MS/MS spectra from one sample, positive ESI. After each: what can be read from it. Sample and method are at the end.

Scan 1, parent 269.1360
mz 123.042 intensity 55 = C5H8NaO2+
mz 181.084 intensity 100 = C8H14NaO3+ (C4H8O2 lost)
mz 269.135 intensity 50 = precursor
Annotation: Best ion formula, uncertain: C12H22NaO5+. Estimated probability 0.67. Observed at 5.8 min.

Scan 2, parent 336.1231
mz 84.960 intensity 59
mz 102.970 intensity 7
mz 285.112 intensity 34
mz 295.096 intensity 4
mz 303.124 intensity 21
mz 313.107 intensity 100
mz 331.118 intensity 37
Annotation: Reads as calcium adduct ion (CaC14H22N3O4+). Estimated probability 0.66. Observed at 6.5 min.

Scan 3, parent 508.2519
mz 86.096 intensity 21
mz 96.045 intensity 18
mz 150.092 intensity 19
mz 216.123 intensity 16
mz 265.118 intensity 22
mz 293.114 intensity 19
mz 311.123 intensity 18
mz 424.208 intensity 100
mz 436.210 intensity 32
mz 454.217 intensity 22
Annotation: Small ions: 150.092 C9H12NO+, 96.045 C5H6NO+, 86.096 C5H12N+. Formula: undetermined. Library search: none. Observed at 5.7 min.

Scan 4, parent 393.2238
mz 86.097 intensity 29 = C5H12N+
mz 114.091 intensity 100 = C6H12NO+
mz 128.107 intensity 48 = C7H14NO+
mz 150.092 intensity 7 = C9H12NO+
mz 174.112 intensity 6 = C8H16NO3+
mz 216.123 intensity 6 = C10H18NO4+
mz 227.176 intensity 11 = C12H23N2O2+
mz 231.170 intensity 24 = C11H23N2O3+
mz 273.181 intensity 80 = C13H25N2O4+
mz 309.181 intensity 20 = C16H25N2O4+ (CH8O4 lost)
Annotation: C17H33N2O8+; most likely C17H32N2O8 as [M+H]+. No structure assigned. Estimated probability 0.74. Observed at 6.5 min.

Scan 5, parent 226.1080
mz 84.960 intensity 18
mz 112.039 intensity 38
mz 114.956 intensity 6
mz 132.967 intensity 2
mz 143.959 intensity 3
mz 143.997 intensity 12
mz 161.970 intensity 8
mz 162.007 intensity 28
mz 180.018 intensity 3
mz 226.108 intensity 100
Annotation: Best ion formula, uncertain: C11H16NO4+. This ion alone may not settle the call. Observed at 5.5 min.

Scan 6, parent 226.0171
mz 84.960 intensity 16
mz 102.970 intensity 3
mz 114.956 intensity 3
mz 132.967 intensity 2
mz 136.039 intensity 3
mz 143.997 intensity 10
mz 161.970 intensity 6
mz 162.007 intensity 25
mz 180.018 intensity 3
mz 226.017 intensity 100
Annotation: Reads as calcium adduct ion (CaC3H12N3O4S+). Estimated probability 0.50. Observed at 6.3 min.

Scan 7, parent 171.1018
mz 83.086 intensity 29 = C6H11+ (C3H4O3 lost)
mz 88.953 intensity 31
mz 89.071 intensity 27
mz 93.070 intensity 26 = C7H9+ (C2H6O3 lost)
mz 106.963 intensity 7
mz 107.086 intensity 29 = C8H11+ (CH2O2 + H2O lost)
mz 111.080 intensity 100 = C7H11O+ (C2H4O2 lost)
mz 125.096 intensity 68 = C8H13O+ (CH2O2 lost)
mz 148.018 intensity 8
mz 153.091 intensity 22 = C9H13O2+ (H2O lost)
Annotation: C9H15O3+; most likely C9H14O3 as [M+H]+. No structure assigned. Estimated probability 0.87. Observed at 5.9 min.

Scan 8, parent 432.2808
mz 87.044 intensity 6 = C4H7O2+
mz 89.060 intensity 100 = C4H9O2+ (piece *CCOCCO)
mz 133.086 intensity 72 = C6H13O3+ (piece *CCOCCOCCO)
mz 177.112 intensity 18 = C8H17O4+ (piece *CCOCCOCCOCCO)
mz 415.253 intensity 22 = C18H39O10+ (NH3 lost)
Annotation: [M+NH4]+ of C18H38O10, probably Nonaethylene glycol, OCCOCCOCCOCCOCCOCCOCCOCCOCCO. Class: Organooxygen compounds. Estimated probability 0.88. Observed at 6.4 min.
Chance of each structure for C18H38O10 [M+NH4]+: Nonaethylene glycol, OCCOCCOCCOCCOCCOCCOCCOCCOCCO: 0.88; none of these: 0.12

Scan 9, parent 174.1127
mz 86.097 intensity 100 = C5H12N+ (C3H4O3 lost)
mz 128.107 intensity 25 = C7H14NO+ (CH2O2 lost)
mz 132.102 intensity 32 = C6H14NO2+ (C2H2O lost)
Annotation: Tentatively N-acetyl-l-leucine, CC(=O)NC(CC(C)C)C(=O)O or a related isomer (C8H15NO3, [M+H]+). Class: Carboxylic acids and derivatives. Estimated probability 0.63. Observed at 5.8 min.
Chance of each structure for C8H15NO3 [M+H]+: N-acetyl-l-leucine, CC(=O)NC(CC(C)C)C(=O)O: 0.63; N-Acetyl-allo-isoleucine, CCC(C)C(NC(C)=O)C(=O)O: 0.06; N-acetyl-d-norleucine, CCCCC(NC(C)=O)C(=O)O: 0.06; none of these: 0.25

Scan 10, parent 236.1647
mz 122.096 intensity 33 = C8H12N+
mz 159.065 intensity 18
mz 236.165 intensity 100 = precursor
Annotation: C14H22NO2+; most likely C14H21NO2 as [M+H]+. No structure assigned. Estimated probability 0.72. Observed at 6.5 min.

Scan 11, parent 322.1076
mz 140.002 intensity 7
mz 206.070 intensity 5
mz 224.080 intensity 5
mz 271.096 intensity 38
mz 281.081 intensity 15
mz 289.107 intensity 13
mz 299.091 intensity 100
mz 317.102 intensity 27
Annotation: Likely metal adduct ion. Estimated probability 0.56. Observed at 5.7 min.

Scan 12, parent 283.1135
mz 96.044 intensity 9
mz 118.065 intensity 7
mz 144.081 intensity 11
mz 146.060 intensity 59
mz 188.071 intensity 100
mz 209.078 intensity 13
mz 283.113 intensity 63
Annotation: Formula: undetermined. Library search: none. Observed at 5.9 min.

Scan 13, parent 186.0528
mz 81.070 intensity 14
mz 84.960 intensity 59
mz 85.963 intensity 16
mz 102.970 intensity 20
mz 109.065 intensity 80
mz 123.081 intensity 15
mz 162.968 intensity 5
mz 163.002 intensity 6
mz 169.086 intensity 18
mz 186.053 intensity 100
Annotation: Best ion formula, uncertain: C9H9NNaO2+. This ion alone may not settle the call. Observed at 5.8 min.

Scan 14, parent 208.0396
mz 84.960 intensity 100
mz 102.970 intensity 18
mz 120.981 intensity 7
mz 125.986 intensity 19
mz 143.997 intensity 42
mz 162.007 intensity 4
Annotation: Reads as calcium adduct ion (CaC7H10N3O2+). Estimated probability 0.80. Observed at 6.5 min.

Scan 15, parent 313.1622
mz 84.960 intensity 8
mz 123.042 intensity 26 = C5H8NaO2+
mz 138.065 intensity 9
mz 181.084 intensity 100 = C8H14NaO3+
mz 183.063 intensity 26 = C7H12NaO4+
mz 192.910 intensity 8
mz 195.099 intensity 4 = C9H16NaO3+
mz 248.901 intensity 16
mz 266.910 intensity 14
mz 313.161 intensity 60 = precursor
Annotation: C14H26NaO6+; most likely C14H26O6 as [M+Na]+. No structure assigned. Estimated probability 0.75. Observed at 6.4 min.

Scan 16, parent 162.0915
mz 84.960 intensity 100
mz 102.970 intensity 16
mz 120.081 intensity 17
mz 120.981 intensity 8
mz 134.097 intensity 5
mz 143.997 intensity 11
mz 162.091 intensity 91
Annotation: Best ion formula, uncertain: C10H12NO+. Much of the strong signal is not assigned to this ion. Observed at 6.2 min.

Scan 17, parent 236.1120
mz 123.079 intensity 8
mz 144.081 intensity 11
mz 159.066 intensity 100 = C7H11O4+ (C2H7NO2 lost)
mz 188.071 intensity 8
mz 194.081 intensity 7
mz 218.081 intensity 56
Annotation: [M+NH4]+ of C9H14O6, probably triacetin, CC(=O)OCC(COC(C)=O)OC(C)=O. This scan alone may not settle the call. Estimated probability 0.82. Observed at 5.7 min.
Chance of each structure for C9H14O6 [M+NH4]+: triacetin, CC(=O)OCC(COC(C)=O)OC(C)=O: 0.82; none of these: 0.18

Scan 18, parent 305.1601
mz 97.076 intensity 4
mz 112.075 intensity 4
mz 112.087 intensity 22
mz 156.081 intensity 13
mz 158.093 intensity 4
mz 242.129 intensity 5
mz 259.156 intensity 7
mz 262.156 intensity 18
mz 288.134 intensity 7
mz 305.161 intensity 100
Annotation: Precursor loses NH3 to 288.134. Candidate ion formulas, none certain: C15H21N4O3+ (91% of fragment height). If right, neutral C15H20N4O3, [M+H]+. If C15H21N4O3+: peaks explained: 288.134 C15H18N3O3+, 262.156 C14H20N3O2+, 259.156 C14H19N4O+, 242.129 C14H16N3O+, 158.093 C6H12N3O2+, 156.081 C11H10N+, 112.087 C5H10N3+, 112.075 C6H10NO+, 97.076 C5H9N2+. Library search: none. Observed at 5.8 min.

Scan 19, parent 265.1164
mz 103.962 intensity 3
mz 120.081 intensity 6 = C8H10N+
mz 122.072 intensity 12
mz 152.032 intensity 23 = C5H7NNaO3+
mz 166.087 intensity 5 = C9H12NO2+ (C2H6NNaO2 lost)
mz 248.094 intensity 4
mz 265.115 intensity 100 = precursor
Annotation: The ion is C11H18N2NaO4+. This scan alone may not settle the call. Estimated probability 0.91. Observed at 5.7 min.

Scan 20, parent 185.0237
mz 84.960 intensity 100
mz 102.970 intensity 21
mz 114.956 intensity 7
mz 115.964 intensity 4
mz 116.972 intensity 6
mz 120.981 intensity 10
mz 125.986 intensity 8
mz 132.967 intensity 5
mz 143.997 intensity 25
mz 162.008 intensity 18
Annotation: Reads as calcium adduct ion (CaC5H9N2O3+). Estimated probability 0.93. Observed at 5.6 min.

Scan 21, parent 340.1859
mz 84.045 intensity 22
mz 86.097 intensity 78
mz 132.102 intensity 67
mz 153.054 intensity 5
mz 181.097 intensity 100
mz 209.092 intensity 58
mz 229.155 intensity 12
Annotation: Small ions: 132.102 C6H14NO2+, 86.097 C5H12N+, 84.045 C4H6NO+. Candidate ion formulas, none certain: C16H26N3O5+ (91% of fragment height). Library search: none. Observed at 6.1 min.

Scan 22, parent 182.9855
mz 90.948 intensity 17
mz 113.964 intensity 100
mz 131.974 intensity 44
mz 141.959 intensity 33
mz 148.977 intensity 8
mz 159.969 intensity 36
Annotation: Likely inorganic or metal-containing ion. Estimated probability 0.80. Observed at 5.7 min.

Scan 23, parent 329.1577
mz 123.042 intensity 21 = C5H8NaO2+
mz 136.076 intensity 37
mz 137.057 intensity 13 = C6H10NaO2+
mz 168.948 intensity 6
mz 183.063 intensity 47 = C7H12NaO4+
mz 197.078 intensity 100 = C8H14NaO4+
mz 255.121 intensity 22 = C11H20NaO5+ (C3H6O2 lost)
mz 264.872 intensity 12
mz 279.057 intensity 6
mz 329.155 intensity 99 = precursor
Annotation: Best ion formula, uncertain: C14H26NaO7+. This scan alone may not settle the call. Estimated probability 0.70. Observed at 6.0 min.

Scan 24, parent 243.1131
mz 105.070 intensity 10 = C8H9+
mz 195.092 intensity 100 = C13H11N2+ (CH4O2 lost)
mz 225.102 intensity 17 = C14H13N2O+ (H2O lost)
mz 243.113 intensity 41 = precursor
Annotation: Tentatively Fusarindole C, OCCC(O)c1nccc2c1[nH]c1ccccc12 (C14H14N2O2, [M+H]+). Estimated probability 0.67. Observed at 6.4 min.
Chance of each structure for C14H14N2O2 [M+H]+: Fusarindole C, OCCC(O)c1nccc2c1[nH]c1ccccc12: 0.67; none of these: 0.33

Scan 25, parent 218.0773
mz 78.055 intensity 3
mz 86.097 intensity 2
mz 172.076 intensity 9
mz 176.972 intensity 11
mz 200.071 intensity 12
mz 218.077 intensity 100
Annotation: Small ions: 78.055 C2H8NO2+. Formula: undetermined. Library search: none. Observed at 5.7 min.

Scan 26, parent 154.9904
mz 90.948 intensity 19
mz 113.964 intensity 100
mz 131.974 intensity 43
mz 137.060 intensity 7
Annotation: Likely inorganic or metal-containing ion. Estimated probability 0.80. Observed at 5.5 min.

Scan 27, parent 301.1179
mz 185.071 intensity 5 = C11H9N2O+
mz 211.087 intensity 15 = C13H11N2O+ (C3H6O3 lost)
mz 235.087 intensity 5 = C15H11N2O+ (CH6O3 lost)
mz 239.082 intensity 12 = C14H11N2O2+ (C2H6O2 lost)
mz 247.088 intensity 6 = C16H11N2O+ (3 H2O lost)
mz 265.097 intensity 5 = C16H13N2O2+ (2 H2O lost)
mz 283.107 intensity 100 = C16H15N2O3+ (H2O lost)
mz 301.118 intensity 15 = precursor
Annotation: Tentatively 3,4,5-trihydroxy-1-(9H-pyrido[3,4-b]indol-1-yl)pentan-1-one, O=C(CC(O)C(O)CO)c1nccc2c1[nH]c1ccccc12 (C16H16N2O4, [M+H]+). Class: Harmala alkaloids. Estimated probability 0.64. Observed at 6.4 min.
Chance of each structure for C16H16N2O4 [M+H]+: 3,4,5-trihydroxy-1-(9H-pyrido[3,4-b]indol-1-yl)pentan-1-one, O=C(CC(O)C(O)CO)c1nccc2c1[nH]c1ccccc12: 0.64; 3,4,5-trihydroxy-2-(9H-pyrido[3,4-b]indol-1-yl)pentanal, O=CC(c1nccc2c1[nH]c1ccccc12)C(O)C(O)CO: 0.03; none of these: 0.33

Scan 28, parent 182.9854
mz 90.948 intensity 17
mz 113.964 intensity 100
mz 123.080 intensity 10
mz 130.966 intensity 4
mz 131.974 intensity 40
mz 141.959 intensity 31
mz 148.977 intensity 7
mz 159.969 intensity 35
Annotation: Likely inorganic or metal-containing ion. Estimated probability 0.80. Observed at 6.4 min.

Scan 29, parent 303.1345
mz 140.068 intensity 11
mz 144.102 intensity 4 = C7H14NO2+
mz 195.092 intensity 76 = C13H11N2+
mz 207.091 intensity 9 = C14H11N2+ (C2H8O4 lost)
mz 285.123 intensity 100 = C16H17N2O3+ (H2O lost)
mz 303.134 intensity 91 = precursor
Annotation: Tentatively Aspergillspin B, OCC(O)C(O)CC(O)c1nccc2c1[nH]c1ccccc12 (C16H18N2O4, [M+H]+). Estimated probability 0.54. Observed at 5.7 min.
Chance of each structure for C16H18N2O4 [M+H]+: Aspergillspin B, OCC(O)C(O)CC(O)c1nccc2c1[nH]c1ccccc12: 0.54; none of these: 0.46

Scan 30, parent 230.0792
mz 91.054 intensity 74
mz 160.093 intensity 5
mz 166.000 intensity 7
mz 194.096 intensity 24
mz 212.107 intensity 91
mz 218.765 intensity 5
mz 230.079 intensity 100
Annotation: The ion is C11H13NNaO3+. This ion alone may not settle the call. Observed at 6.5 min.

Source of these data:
Mass spectrometer: Q-Exactive
Preparation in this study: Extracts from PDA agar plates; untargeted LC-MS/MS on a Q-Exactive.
Run type: medium control
Medium: PDA agar
Data set: Fusarium - Serratia Interaction
